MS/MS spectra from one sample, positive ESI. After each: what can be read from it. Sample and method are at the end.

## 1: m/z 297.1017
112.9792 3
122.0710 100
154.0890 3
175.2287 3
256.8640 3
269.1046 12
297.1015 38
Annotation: Ion formula probably C12H17N4O3S+. A better scan would help confirm this. Elutes at 26.1 min.
Assigned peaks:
  122.0710 = C6H8N3+
  297.1015 = C12H17N4O3S+ precursor

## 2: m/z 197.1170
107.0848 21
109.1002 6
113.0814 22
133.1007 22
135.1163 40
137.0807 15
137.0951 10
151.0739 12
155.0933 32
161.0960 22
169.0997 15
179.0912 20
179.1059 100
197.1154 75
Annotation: Likely Loliolide, CC1(C)CC(O)CC2(C)OC(=O)C=C12 (C11H16O3, [M+H]+). A better scan would help confirm this. Elutes at 27.0 min.
Candidates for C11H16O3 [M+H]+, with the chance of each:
  83% Loliolide, CC1(C)CC(O)CC2(C)OC(=O)C=C12
  17% none of these
Assigned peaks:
  107.0848 = C8H11+ loss of C3H6O3
  109.1002 = C8H13+ loss of C3H4O3
  133.1007 = C10H13+ loss of CH2O2 + H2O
  135.1163 = C10H15+ loss of CH2O3
  137.0951 = C9H13O+ loss of C2H4O2
  161.0960 = C11H13O+ loss of 2 H2O
  179.1059 = C11H15O2+ loss of H2O
  197.1154 = C11H17O3+ precursor

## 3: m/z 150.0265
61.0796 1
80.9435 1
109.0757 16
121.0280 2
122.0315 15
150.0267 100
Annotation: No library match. No confident formula. Precursor loses CO to 122.0315. Elutes at 26.4 min.

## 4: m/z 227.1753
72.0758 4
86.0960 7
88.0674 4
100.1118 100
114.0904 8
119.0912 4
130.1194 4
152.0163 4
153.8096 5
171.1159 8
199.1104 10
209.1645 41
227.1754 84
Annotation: C12H23N2O2+; most likely C12H22N2O2 as [M+H]+. No structure assigned. Elutes at 26.9 min.
Candidates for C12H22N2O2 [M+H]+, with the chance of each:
  36% 1,8-diazacyclotetradecane-2,7-dione, O=C1CCCCC(=O)NCCCCCCN1
  64% none of these
Assigned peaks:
  86.0960 = C5H12N+
  100.1118 = C6H14N+
  114.0904 = C6H12NO+
  209.1645 = C12H21N2O+ loss of H2O
  227.1754 = C12H23N2O2+ precursor

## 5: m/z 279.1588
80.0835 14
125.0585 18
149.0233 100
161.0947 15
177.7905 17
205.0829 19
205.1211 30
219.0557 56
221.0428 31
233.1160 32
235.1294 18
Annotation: [M+H]+ of C16H22O4; a weak lead is Dibutyl phthalate, CCCCOC(=O)c1ccccc1C(=O)OCCCC or something close to it. Elutes at 26.5 min.

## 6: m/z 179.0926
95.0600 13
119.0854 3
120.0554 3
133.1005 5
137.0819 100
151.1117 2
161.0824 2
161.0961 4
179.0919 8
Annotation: C8H11N4O+; most likely C8H10N4O as [M+H]+. No structure assigned. Elutes at 26.3 min.
Assigned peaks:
  95.0600 = C5H7N2+ loss of C3H4N2O
  137.0819 = C6H9N4+ loss of C2H2O
  179.0919 = C8H11N4O+ precursor

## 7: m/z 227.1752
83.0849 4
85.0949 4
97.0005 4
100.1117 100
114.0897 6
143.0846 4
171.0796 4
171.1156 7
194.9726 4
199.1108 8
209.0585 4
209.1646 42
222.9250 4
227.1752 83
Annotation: C12H23N2O2+; most likely C12H22N2O2 as [M+H]+. No structure assigned. A better scan would help confirm this. Elutes at 26.2 min.
Assigned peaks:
  83.0849 = C6H11+
  100.1117 = C6H14N+
  209.1646 = C12H21N2O+ loss of H2O
  227.1752 = C12H23N2O2+ precursor

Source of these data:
Source given for the study: environmental samples
MS platform: Q Exactive
Preparation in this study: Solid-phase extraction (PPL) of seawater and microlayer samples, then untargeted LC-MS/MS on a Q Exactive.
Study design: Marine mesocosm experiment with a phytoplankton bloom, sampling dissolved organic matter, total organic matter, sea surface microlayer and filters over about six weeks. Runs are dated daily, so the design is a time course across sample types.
Material: filter
Extract: solid-phase extraction (PPL)
Setting: seaspray mesocosm
Project: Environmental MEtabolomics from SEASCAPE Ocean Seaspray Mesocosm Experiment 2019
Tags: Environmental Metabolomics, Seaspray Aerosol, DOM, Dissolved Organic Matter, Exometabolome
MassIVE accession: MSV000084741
